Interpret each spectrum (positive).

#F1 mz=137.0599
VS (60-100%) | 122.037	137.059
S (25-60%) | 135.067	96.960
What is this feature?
C8H9O2+; most likely C8H8O2 as [M+H]+. No structure assigned. Retention time: 2.3 min.
Structure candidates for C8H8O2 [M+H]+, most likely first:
  4,5-dimethyl-7-oxabicyclo[4.1.0]hepta-1(6),2,4-trien-3-ol, Cc1c(O)cc2c(c1C)O2 (0.04)
  2-methoxy-4-methylcyclohexa-1,3-dien-5-yn-1-ol, COc1cc(C)c#cc1O (0.03)
  1,6-dimethoxycyclohexa-1,2,3,5-tetraene, COC1=C=C=CC=C1OC (0.03)
  other (0.90)

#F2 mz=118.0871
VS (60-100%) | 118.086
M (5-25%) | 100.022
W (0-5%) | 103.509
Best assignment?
Ion formula C5H12NO2+; adduct and structure open. A better scan would help confirm this. Retention time: 2.4 min.

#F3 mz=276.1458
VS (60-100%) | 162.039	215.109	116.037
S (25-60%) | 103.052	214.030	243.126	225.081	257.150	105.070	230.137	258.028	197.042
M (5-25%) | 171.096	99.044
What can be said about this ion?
Best ion formula, uncertain: C12H22NO6+. A better scan would help confirm this. Some main peaks are unassigned, so the spectrum may be mixed. Retention time: 2.2 min.

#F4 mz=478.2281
VS (60-100%) | 115.037	133.051 [C5H9O4+]	107.048 [C7H7O+]
S (25-60%) | 209.120	127.039 [C6H7O3+]	150.076 [C5H12NO4+]	259.078	295.127	275.122	293.133	176.801	97.036	241.085 [C15H13O3+]	275.190
Annotation?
Best ion formula, uncertain: C21H36NO11+. Retention time: 2.6 min.

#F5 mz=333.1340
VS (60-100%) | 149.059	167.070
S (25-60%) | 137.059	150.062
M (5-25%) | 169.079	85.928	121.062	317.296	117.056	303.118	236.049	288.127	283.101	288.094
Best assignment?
Best ion formula, uncertain: C18H21O6+. Some main peaks are unassigned, so the spectrum may be mixed. Retention time: 2.2 min.

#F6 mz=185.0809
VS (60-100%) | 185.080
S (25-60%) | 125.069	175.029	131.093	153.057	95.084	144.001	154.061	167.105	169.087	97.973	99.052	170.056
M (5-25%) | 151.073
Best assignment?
Best ion formula, uncertain: C9H13O4+. A better scan would help confirm this. Some main peaks are unassigned, so the spectrum may be mixed. Retention time: 2.3 min.

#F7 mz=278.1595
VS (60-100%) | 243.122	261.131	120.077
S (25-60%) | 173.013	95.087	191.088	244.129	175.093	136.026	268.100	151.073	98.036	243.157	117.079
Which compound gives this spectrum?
Precursor loses NH3 to 261.131, H2O + NH3 to 243.122. Ranked ion formulas (unconfirmed): C12H24NO6+ 0.34. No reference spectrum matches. Retention time: 2.5 min.

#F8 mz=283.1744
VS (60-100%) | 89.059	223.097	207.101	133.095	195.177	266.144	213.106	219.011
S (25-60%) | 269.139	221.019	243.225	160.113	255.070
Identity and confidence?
Ion formula C12H27O7+; adduct and structure open. A better scan would help confirm this. Some main peaks are unassigned, so the spectrum may be mixed. Retention time: 2.2 min.

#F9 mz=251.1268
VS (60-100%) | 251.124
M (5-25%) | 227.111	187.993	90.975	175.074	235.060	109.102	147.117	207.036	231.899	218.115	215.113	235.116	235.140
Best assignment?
Best ion formula, uncertain: C12H20NaO4+. A better scan would help confirm this. Retention time: 2.5 min.

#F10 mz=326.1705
VS (60-100%) | 326.171 [C15H24N3O5+ (precursor)]
S (25-60%) | 280.165 [C14H22N3O3+ (loss of CH2O2)]
M (5-25%) | 189.098	160.118	81.071 [C6H9+]	138.104	295.072	247.147	265.156 [C14H21N2O3+ (loss of CH3NO2)]	281.166	253.145 [C14H21O4+ (loss of CH3N3O)]	175.071 [C6H11N2O4+]	181.048	309.232
Which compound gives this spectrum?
C15H24N3O5+; most likely C15H23N3O5 as [M+H]+. No structure assigned. Class: Carboxylic acids and derivatives. A better scan would help confirm this. Retention time: 2.1 min.
Structure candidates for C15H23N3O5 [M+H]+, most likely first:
  O=C(O)CCCCCCCC(=O)NC(Cc1cnc[nH]1)C(=O)O (in silico) (0.14)
  other (0.86)

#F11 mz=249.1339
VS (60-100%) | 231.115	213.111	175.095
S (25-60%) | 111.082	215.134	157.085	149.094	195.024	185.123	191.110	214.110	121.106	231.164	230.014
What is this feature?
Best ion formula, uncertain: C11H21O6+. This ion alone may not settle the call. Some main peaks are unassigned, so the spectrum may be mixed. Retention time: 2.7 min.

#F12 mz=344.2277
VS (60-100%) | 327.200 [C14H31O8+ (loss of NH3)]
S (25-60%) | 133.084 [C6H13O3+ (*CCOCCOCCO)]
M (5-25%) | 329.172	177.112 [C8H17O4+ (*CCOCCOCCOCCO)]	89.060 [C4H9O2+ (*CCOCCO)]	185.081 [C9H13O4+]	328.206	329.202	309.197	105.036	198.126	344.227 [C14H34NO8+ (precursor)]	163.103	159.083
What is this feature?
Best structure, with high confidence: heptaethylene glycol, OCCOCCOCCOCCOCCOCCOCCO (C14H30O8, [M+NH4]+). Class: Organooxygen compounds. A better scan would help confirm this. Retention time: 2.4 min.
Structure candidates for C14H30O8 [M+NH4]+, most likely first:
  heptaethylene glycol, OCCOCCOCCOCCOCCOCCOCCO (0.91)
  other (0.09)

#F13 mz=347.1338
VS (60-100%) | 185.081 [C9H13O4+]
M (5-25%) | 170.055	186.098	309.176	195.027	172.057	185.123	153.057	216.114	275.186	313.096	155.070 [C8H11O3+]	201.134	330.200
What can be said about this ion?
C15H23O9+; most likely C15H22O9 as [M+H]+. No structure assigned. Retention time: 2.1 min.

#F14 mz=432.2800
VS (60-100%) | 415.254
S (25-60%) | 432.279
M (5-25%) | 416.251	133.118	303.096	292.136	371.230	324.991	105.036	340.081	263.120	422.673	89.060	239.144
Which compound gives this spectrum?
Ion formula C18H42NO10+; adduct and structure open. A better scan would help confirm this. Some main peaks are unassigned, so the spectrum may be mixed. Retention time: 2.6 min.

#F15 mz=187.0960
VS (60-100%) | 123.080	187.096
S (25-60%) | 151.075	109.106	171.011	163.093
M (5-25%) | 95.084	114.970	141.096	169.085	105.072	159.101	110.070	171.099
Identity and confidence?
Ion formula C9H15O4+; adduct and structure open. A better scan would help confirm this. Retention time: 2.5 min.

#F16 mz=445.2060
VS (60-100%) | 265.143 [C15H21O4+]
S (25-60%) | 266.146
M (5-25%) | 247.134 [C15H19O3+]	199.113	187.109	188.113	205.121 [C13H17O2+]	217.114	159.119	267.146	193.087 [C11H13O3+]	248.136	145.101 [C11H13+]	167.141
Best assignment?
[M+H]+ of C21H32O10; probably dihydrophaseic acid 4-O-glucoside, CC(C=CC1(O)C2(C)COC1(C)CC(OC1OC(CO)C(O)C(O)C1O)C2)=CC(=O)O or a near isomer. Class: Prenol lipids. Retention time: 2.6 min.
Structure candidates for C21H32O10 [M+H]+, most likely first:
  dihydrophaseic acid 4-O-glucoside, CC(C=CC1(O)C2(C)COC1(C)CC(OC1OC(CO)C(O)C(O)C1O)C2)=CC(=O)O (0.83)
  other (0.17)

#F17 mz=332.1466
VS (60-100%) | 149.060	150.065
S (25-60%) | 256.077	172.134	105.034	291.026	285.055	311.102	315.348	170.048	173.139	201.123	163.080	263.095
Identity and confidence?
Best ion formula, uncertain: C18H22NO5+. A better scan would help confirm this. Some main peaks are unassigned, so the spectrum may be mixed. Retention time: 2.5 min.

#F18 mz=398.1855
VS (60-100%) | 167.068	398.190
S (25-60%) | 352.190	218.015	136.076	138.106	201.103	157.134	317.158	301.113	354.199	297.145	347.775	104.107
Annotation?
Low-mass fragments fit 136.076 C8H10NO+, 104.107 C5H14NO+. Possible markers: 136.076 (tyrosine immonium), 104.107 (choline). Formula: undetermined. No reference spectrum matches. Retention time: 2.3 min.

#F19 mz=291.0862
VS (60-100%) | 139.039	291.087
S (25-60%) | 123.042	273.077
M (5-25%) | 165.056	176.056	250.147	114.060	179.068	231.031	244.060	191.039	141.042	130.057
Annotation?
Ion formula C15H15O6+; adduct and structure open. Some main peaks are unassigned, so the spectrum may be mixed. Retention time: 2.2 min.

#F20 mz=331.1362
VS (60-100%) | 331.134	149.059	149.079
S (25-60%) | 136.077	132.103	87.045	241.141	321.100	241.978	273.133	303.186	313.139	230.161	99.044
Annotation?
Low-mass fragments fit 136.077 C8H10NO+, 87.045 C4H7O2+. Possible markers: 136.077 (tyrosine immonium). Formula: undetermined. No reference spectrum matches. Retention time: 2.4 min.

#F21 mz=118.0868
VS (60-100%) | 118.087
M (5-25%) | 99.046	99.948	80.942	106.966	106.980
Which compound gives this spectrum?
Best ion formula, uncertain: C5H12NO2+. A better scan would help confirm this. Retention time: 2.3 min.

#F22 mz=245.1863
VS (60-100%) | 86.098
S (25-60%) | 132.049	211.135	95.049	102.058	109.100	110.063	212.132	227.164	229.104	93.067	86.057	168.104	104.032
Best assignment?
Best ion formula, uncertain: C12H25N2O3+. A better scan would help confirm this. Some main peaks are unassigned, so the spectrum may be mixed. Retention time: 2.3 min.

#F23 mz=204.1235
VS (60-100%) | 187.096 [C9H15O4+ (loss of NH3)]
S (25-60%) | 123.079 [C8H11O+ (loss of CH7NO3)]	151.076 [C9H11O2+ (loss of 2 H2O + NH3)]
M (5-25%) | 169.086 [C9H13O3+ (loss of H2O + NH3)]	169.121	124.088	153.091	177.977	161.017	133.885	159.960	164.041	184.985	139.981
What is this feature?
Best ion formula, uncertain: C9H18NO4+. Retention time: 2.5 min.

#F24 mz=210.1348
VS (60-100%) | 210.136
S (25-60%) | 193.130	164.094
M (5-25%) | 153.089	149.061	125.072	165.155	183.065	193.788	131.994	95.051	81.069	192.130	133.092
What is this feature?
Best ion formula, uncertain: C9H16N5O+. Retention time: 2.4 min.

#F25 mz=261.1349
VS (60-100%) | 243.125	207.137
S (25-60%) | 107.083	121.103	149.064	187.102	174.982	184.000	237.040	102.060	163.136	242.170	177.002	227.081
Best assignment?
Precursor loses H2O to 243.125. Formula: undetermined. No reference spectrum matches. Retention time: 2.5 min.

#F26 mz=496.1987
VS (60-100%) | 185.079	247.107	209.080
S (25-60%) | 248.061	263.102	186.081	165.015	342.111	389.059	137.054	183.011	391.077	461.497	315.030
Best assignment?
Best ion formula, uncertain: C20H34NO13+. A better scan would help confirm this. Some main peaks are unassigned, so the spectrum may be mixed. Retention time: 2.1 min.

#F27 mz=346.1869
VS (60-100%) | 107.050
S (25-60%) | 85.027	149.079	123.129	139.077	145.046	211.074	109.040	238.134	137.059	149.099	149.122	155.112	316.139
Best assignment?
Best ion formula, uncertain: C16H28NO7+. A better scan would help confirm this. Some main peaks are unassigned, so the spectrum may be mixed. Retention time: 2.6 min.

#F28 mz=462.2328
VS (60-100%) | 265.143 [C15H21O4+]
S (25-60%) | 266.143
M (5-25%) | 193.084 [C11H13O3+]	460.260	108.087	221.129	247.132 [C15H19O3+]	175.073	235.135	121.097	173.125	126.098	275.949	187.110
What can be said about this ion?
Best ion formula, uncertain: C21H36NO10+. Retention time: 2.6 min.
Structure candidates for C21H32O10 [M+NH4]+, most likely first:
  dihydrophaseic acid 4-O-glucoside, CC(C=CC1(O)C2(C)COC1(C)CC(OC1OC(CO)C(O)C(O)C1O)C2)=CC(=O)O (0.21)
  other (0.79)

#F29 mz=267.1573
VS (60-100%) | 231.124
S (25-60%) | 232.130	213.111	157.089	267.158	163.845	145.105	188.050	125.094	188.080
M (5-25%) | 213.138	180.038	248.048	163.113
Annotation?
Best ion formula, uncertain: C15H23O4+. A better scan would help confirm this. Some main peaks are unassigned, so the spectrum may be mixed. Retention time: 2.7 min.

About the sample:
Organism: Homo sapiens
Mass spectrometer: maXis
Material: skin swab, Face
Method: C18 positive ESI, maXis Q-TOF
Clinical group: healthy
Treatment: personal products resumed
Time: week 9
Dataset: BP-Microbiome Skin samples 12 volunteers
